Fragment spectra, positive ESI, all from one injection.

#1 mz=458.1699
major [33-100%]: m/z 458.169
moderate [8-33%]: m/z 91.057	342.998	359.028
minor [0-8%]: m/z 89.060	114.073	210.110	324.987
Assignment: Likely siloxane background ion. Confidence 0.95. Observed at 9.6 min.

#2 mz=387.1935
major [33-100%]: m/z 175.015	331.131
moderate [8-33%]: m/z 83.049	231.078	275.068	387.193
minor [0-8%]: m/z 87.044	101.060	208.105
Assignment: Likely formula C21H32O4 ([M+K]+, ion C21H32KO4+). This scan alone may not settle the call. Confidence 0.73. Observed at 9.6 min.
Assigned peaks: 387.193 C21H32KO4+ (precursor); 331.131 C17H24KO4+ loss of C4H8; 275.068 C13H16KO4+; 231.078 C12H16KO2+; 175.015 C8H8KO2+; 101.060 C5H9O2+; 87.044 C4H7O2+; 83.049 C5H7O+

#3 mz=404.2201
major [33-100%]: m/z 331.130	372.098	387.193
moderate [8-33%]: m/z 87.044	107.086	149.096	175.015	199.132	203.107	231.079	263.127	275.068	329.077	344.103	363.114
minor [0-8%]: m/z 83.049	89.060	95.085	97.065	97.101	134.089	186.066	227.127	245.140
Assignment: Tentative composition C21H35KNO4+. Another ion of the same compound would help confirm this. Confidence 0.64. Observed at 9.6 min.
Assigned peaks: 387.193 C21H32KO4+ loss of NH3; 331.130 C17H24KO4+ loss of C4H11N; 275.068 C13H16KO4+; 263.127 C15H19O4+; 203.107 C13H15O2+; 199.132 C11H19O3+; 175.015 C8H8KO2+; 149.096 C10H13O+; 107.086 C8H11+; 97.101 C7H13+; 97.065 C6H9O+; 95.085 C7H11+; 87.044 C4H7O2+; 83.049 C5H7O+

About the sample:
MS platform: Q Exactive
Method: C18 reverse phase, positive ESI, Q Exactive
Run type: blank
Dataset: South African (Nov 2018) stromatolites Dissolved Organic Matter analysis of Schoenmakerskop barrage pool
